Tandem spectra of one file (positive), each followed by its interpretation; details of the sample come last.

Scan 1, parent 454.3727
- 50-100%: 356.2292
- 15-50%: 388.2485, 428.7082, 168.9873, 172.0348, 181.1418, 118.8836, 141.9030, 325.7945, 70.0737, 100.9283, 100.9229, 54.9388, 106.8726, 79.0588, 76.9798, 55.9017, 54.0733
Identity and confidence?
Ion formula probably C23H52NO7+. A better scan would help confirm this. Retention 9.9 min.

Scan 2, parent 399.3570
- 50-100%: 296.2935 [C19H38NO+ (C4H9NO2 lost)]
- 15-50%: 297.2969
- 0-15%: 167.0331
Annotation?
Tentatively pendecamaine, CCCCCCCCCCCCCCCC(=O)NCCC[N+](C)(C)CC(=O)[O-] or a related isomer (C23H46N2O3, [M+H]+). Retention 9.2 min.
Ranked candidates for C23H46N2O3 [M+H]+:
  pendecamaine, CCCCCCCCCCCCCCCC(=O)NCCC[N+](C)(C)CC(=O)[O-] (53%)
  something else (47%)

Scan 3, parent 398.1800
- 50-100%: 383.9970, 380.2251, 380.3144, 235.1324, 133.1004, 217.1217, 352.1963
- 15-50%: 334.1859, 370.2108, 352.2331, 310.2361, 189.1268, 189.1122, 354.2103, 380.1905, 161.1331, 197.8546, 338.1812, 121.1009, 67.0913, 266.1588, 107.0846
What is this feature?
Ion formula probably C19H28NO8+. This spectrum alone may not be enough to confirm it. Retention 8.4 min.

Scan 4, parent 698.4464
- 50-100%: 698.4447 [precursor], 536.3922 [C31H54NO6+ (C6H10O5 lost)]
- 15-50%: 518.3820 [C31H52NO5+ (C6H12O6 lost)]
- 0-15%: 537.3976, 500.3716 [C31H50NO4+ (C6H14O7 lost)], 519.3897, 238.1801 [C14H24NO2+], 312.2171, 444.3481, 156.1017 [C8H14NO2+]
What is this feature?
Ion formula probably C37H64NO11+. A better scan would help confirm this. Retention 8.3 min.

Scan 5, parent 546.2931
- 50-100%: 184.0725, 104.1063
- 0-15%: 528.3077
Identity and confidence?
Small ions: 104.1063 C5H14NO+. Candidate ion formulas, none certain: C23H48NO11S+ (score 0.42, explains 83%). Retention 8.9 min.

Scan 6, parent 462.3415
- 50-100%: 462.3409 [precursor]
- 15-50%: 104.1064 [C5H14NO+]
- 0-15%: 132.1013 [C6H14NO2+], 105.1096
Identity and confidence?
Tentatively LDGCC 14:0, CCCCCCCCCCCCCC(=O)OCC(O)COC(OCC[N+](C)(C)C)C(=O)[O-] or a related isomer (C24H47NO7, [M+H]+). Retention 8.8 min.
Ranked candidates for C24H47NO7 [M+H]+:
  LDGCC 14:0, CCCCCCCCCCCCCC(=O)OCC(O)COC(OCC[N+](C)(C)C)C(=O)[O-] (63%)
  something else (37%)

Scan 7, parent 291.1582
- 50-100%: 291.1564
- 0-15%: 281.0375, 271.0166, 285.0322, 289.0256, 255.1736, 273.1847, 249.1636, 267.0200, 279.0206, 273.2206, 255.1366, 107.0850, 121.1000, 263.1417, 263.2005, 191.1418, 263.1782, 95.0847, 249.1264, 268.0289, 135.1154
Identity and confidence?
Losses from the precursor: 2 H2O to 255.1366. Small ions: 135.1154 C10H15+, 121.1000 C9H13+, 107.0850 C8H11+, 95.0847 C7H11+. Retention 9.8 min.

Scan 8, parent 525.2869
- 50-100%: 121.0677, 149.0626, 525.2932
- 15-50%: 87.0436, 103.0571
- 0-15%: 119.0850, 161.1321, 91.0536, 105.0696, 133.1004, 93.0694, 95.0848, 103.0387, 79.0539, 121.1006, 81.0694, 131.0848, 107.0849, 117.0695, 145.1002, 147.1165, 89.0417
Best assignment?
Candidate ion formulas, none certain: C28H45O7S+ (score 0.80, explains 100%). The first would be C28H44O7S as [M+H]+. Under C28H45O7S+: peaks explained: 161.1321 C12H17+, 149.0626 C6H13O2S+, 147.1165 C11H15+, 145.1002 C11H13+, 133.1004 C10H13+, 131.0848 C10H11+, 121.1006 C9H13+, 121.0677 C5H13OS+, 119.0850 C9H11+, 117.0695 C9H9+, 107.0849 C8H11+, 105.0696 C8H9+, 103.0571 C5H11S+, 103.0387 C4H7O3+, 95.0848 C7H11+, 93.0694 C7H9+, 91.0536 C7H7+, 89.0417 C4H9S+, 87.0436 C4H7O2+, 81.0694 C6H9+, 79.0539 C6H7+. Retention 8.3 min.

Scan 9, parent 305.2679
- 50-100%: 89.0591
- 15-50%: 151.0958 [C6H15O4+ (C11H22 lost)], 133.0852, 85.1006 [C6H13+], 71.0850 [C5H11+], 107.0696 [C4H11O3+ (C13H26O lost)]
- 0-15%: 57.0694 [C4H9+], 130.0856
Identity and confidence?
Tentatively 2-[2-(2-undecoxyethoxy)ethoxy]ethanol, CCCCCCCCCCCOCCOCCOCCO or a related isomer (C17H36O4, [M+H]+). Retention 10.0 min.
Ranked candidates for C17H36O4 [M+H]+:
  2-[2-(2-undecoxyethoxy)ethoxy]ethanol, CCCCCCCCCCCOCCOCCOCCO (70%)
  2-[2-[2-(2-methyldecoxy)ethoxy]ethoxy]ethanol, CCCCCCCCC(C)COCCOCCOCCO (4%)
  something else (26%)

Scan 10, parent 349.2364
- 50-100%: 257.1889 [C18H25O+ (C3H8O3 lost)], 349.2361 [precursor], 215.1785 [C16H23+ (C5H10O4 lost)]
- 15-50%: 229.1940 [C17H25+ (C4H8O4 lost)], 239.1784 [C18H23+ (C3H10O4 lost)], 173.1318 [C13H17+ (C8H16O4 lost)], 258.1923
- 0-15%: 213.1629 [C16H21+ (C5H12O4 lost)], 159.1161 [C12H15+ (C9H18O4 lost)], 216.1818, 161.1317 [C12H17+ (C9H16O4 lost)], 275.1993 [C18H27O2+ (C3H6O2 lost)], 230.1973, 145.1004 [C11H13+], 240.1817, 147.1161 [C11H15+], 183.1160 [C14H15+ (C7H18O4 lost)], 197.1313, 133.1005 [C10H13+], 121.1004 [C9H13+], 229.1613, 171.1160 [C13H15+ (C8H18O4 lost)]
Annotation?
C21H33O4+; most likely C21H32O4 as [M+H]+. No structure assigned. Retention 8.8 min.

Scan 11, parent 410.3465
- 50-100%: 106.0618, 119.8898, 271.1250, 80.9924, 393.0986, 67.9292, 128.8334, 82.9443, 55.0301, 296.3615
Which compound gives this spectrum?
The ion is C21H48NO6+. A better scan would help confirm this. Retention 9.9 min.

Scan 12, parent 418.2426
- 50-100%: 401.2151 [C20H33O8+ (NH3 lost)]
- 15-50%: 201.1109 [C10H17O4+], 407.9973
- 0-15%: 409.0023, 129.0529, 121.0386, 273.1681 [C14H25O5+ (C6H11NO3 lost)], 255.1568 [C14H23O4+ (C6H13NO4 lost)], 331.6866, 318.6914, 233.9551, 152.0355, 229.0471, 136.9247, 103.8642, 118.8513, 72.0640
Best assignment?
[M+NH4]+ of C20H32O8; best candidate, uncertain: (AA-BD)2 cylic, O=C1CCCCC(=O)OCCCCOC(=O)CCCCC(=O)OCCCCO1. Retention 8.8 min.
Ranked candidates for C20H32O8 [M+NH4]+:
  (AA-BD)2 cylic, O=C1CCCCC(=O)OCCCCOC(=O)CCCCC(=O)OCCCCO1 (68%)
  something else (32%)

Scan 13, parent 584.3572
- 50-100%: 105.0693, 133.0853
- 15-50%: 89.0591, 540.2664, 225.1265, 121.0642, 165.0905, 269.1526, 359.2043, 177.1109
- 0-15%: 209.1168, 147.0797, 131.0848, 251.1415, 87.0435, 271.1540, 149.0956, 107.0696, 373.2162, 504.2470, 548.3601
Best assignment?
Candidate ion formulas, none certain: C34H50NO7+ (score 0.59, explains 87%). Under C34H50NO7+: main product ions: 359.2043 C18H31O7+, 271.1540 C14H23O5+, 269.1526 C18H21O2+, 251.1415 C18H19O+, 225.1265 C16H17O+, 209.1168 C12H17O3+, 165.0905 C10H13O2+, 149.0956 C10H13O+, 147.0797 C10H11O+, 131.0848 C10H11+, 121.0642 C8H9O+, 107.0696 C4H11O3+, 105.0693 C8H9+, 87.0435 C4H7O2+. Retention 9.8 min.

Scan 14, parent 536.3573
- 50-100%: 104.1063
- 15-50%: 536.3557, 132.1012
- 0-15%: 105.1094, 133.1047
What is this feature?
Candidate ion formulas, none certain: C30H50NO7+ (score 0.59, explains 74%). The first would be C30H49NO7 as [M+H]+. Under C30H50NO7+: peaks explained: 132.1012 C6H14NO2+, 104.1063 C5H14NO+. Retention 8.8 min.

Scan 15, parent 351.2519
- 50-100%: 259.2045 [C18H27O+ (C3H8O3 lost)]
- 15-50%: 351.2564, 161.1318 [C12H17+ (C9H18O4 lost)], 241.1942 [C18H25+ (C3H10O4 lost)], 175.1473 [C13H19+ (C8H16O4 lost)], 231.2096 [C17H27+ (C4H8O4 lost)], 147.1161 [C11H15+]
- 0-15%: 121.1006 [C9H13+], 149.1318 [C11H17+], 135.1160 [C10H15+], 163.1473 [C12H19+ (C9H16O4 lost)], 173.1316 [C13H17+ (C8H18O4 lost)], 159.1163 [C12H15+ (C9H20O4 lost)], 133.1006 [C10H13+], 119.0848 [C9H11+], 171.1161 [C13H15+ (C8H20O4 lost)], 185.1317 [C14H17+ (C7H18O4 lost)], 199.1477, 277.2151 [C18H29O2+ (C3H6O2 lost)], 81.0693 [C6H9+], 217.1944 [C16H25+ (C5H10O4 lost)], 95.0849 [C7H11+]
Annotation?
Likely the lipid MG 18:4 (C21H34O4, [M+H]+). Retention 9.0 min.

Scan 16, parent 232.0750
- 50-100%: 232.0743 [precursor]
- 0-15%: 105.0329 [C7H5O+ (C9H5N lost)], 204.0801 [C15H10N+ (CO lost)], 220.0301, 222.0906, 212.0249, 160.0302, 196.0306, 136.0302, 184.0301, 188.0251, 192.0200, 208.0294, 112.0304, 216.0199, 217.1008, 230.0352, 148.0296, 226.0412, 150.0461
Annotation?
Likely 2-Cyano-3,3-diphenylacrylic acid, N#CC(C(=O)O)=C(c1ccccc1)c1ccccc1 (C16H11NO2, [M+H-H2O]+). Class: Benzene and substituted derivatives. A better scan would help confirm this. Retention 9.3 min.
Ranked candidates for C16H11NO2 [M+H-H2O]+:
  2-Cyano-3,3-diphenylacrylic acid, N#CC(C(=O)O)=C(c1ccccc1)c1ccccc1 (74%)
  something else (26%)

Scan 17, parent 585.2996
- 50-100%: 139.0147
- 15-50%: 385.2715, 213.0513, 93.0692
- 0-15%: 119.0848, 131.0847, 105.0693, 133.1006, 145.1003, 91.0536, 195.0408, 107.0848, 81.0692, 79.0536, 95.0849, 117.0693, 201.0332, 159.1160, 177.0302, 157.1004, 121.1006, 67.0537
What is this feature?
Small ions: 159.1160 C12H15+, 157.1004 C12H13+, 145.1003 C11H13+, 133.1006 C10H13+, 131.0847 C10H11+, 121.1006 C9H13+, 119.0848 C9H11+, 117.0693 C9H9+, 107.0848 C8H11+, 105.0693 C8H9+, 95.0849 C7H11+, 93.0692 C7H9+, 91.0536 C7H7+, 81.0692 C6H9+, 79.0536 C6H7+, 67.0537 C5H7+. Candidate ion formulas, none certain: C26H50O12P+ (score 0.24, explains 100%); C31H46NaO9+ (score 0.10, explains 100%). Retention 9.1 min.

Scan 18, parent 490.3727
- 50-100%: 490.3714 [precursor]
- 15-50%: 104.1063 [C5H14NO+]
- 0-15%: 132.1012 [C6H14NO2+], 105.1095
What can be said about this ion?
[M+H]+ of C26H51NO7; probably LDGCC 16:0, CCCCCCCCCCCCCCCC(=O)OCC(O)COC(OCC[N+](C)(C)C)C(=O)[O-] or a near isomer. Retention 9.3 min.
Ranked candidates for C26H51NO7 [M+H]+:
  LDGCC 16:0, CCCCCCCCCCCCCCCC(=O)OCC(O)COC(OCC[N+](C)(C)C)C(=O)[O-] (84%)
  something else (16%)

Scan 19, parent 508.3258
- 50-100%: 104.1064 [C5H14NO+], 508.3253 [precursor]
- 15-50%: 132.1014 [C6H14NO2+]
- 0-15%: 105.1096, 178.1069 [C7H16NO4+]
Best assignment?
[M+H]+ of C28H45NO7; probably CCC=CCC=CCC=CCC=CCC=CCC(=O)OCC(O)COC(OCC[N+](C)(C)C)C(=O)[O-] or a near isomer. Retention 8.3 min.
Ranked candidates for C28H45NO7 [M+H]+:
  CCC=CCC=CCC=CCC=CCC=CCC(=O)OCC(O)COC(OCC[N+](C)(C)C)C(=O)[O-] (71%)
  something else (29%)

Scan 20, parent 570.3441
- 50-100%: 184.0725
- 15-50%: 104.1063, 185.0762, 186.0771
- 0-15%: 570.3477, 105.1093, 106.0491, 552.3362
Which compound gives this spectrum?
Tentatively the lipid LPC 22:6 (C30H50NO7P, [M+H]+). What was isolated is the M+2 isotope of that ion. Retention 9.1 min.

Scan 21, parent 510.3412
- 50-100%: 510.3405 [precursor], 104.1063 [C5H14NO+]
- 15-50%: 132.1012 [C6H14NO2+]
- 0-15%: 105.1095
Which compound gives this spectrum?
[M+H]+ of C28H47NO7; probably LDGCC 18:4, CCC=CCC=CCC=CCC=CCCCCC(=O)OCC(O)COC(OCC[N+](C)(C)C)C(=O)[O-] or a near isomer. Retention 8.6 min.
Ranked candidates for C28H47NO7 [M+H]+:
  LDGCC 18:4, CCC=CCC=CCC=CCC=CCCCCC(=O)OCC(O)COC(OCC[N+](C)(C)C)C(=O)[O-] (78%)
  something else (22%)

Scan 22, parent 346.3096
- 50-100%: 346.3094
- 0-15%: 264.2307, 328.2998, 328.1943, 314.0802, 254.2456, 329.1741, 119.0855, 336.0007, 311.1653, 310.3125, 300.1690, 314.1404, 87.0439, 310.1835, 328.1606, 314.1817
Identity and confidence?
Ion formula probably C23H40NO+. Retention 8.3 min.

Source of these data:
Source given for the study: environmental samples
Mass spectrometer: LTQ Orbitrap Elite
Sample: material: seawater dissolved organic matter; extract: PPL solid-phase extraction; setting: coastal pier, diel sampling; method: positive mode DDA LC-MS/MS, LTQ Orbitrap Elite
Study: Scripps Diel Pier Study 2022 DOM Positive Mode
Keywords: DOM, Non-targeted LC-MS/MS, marine, diel
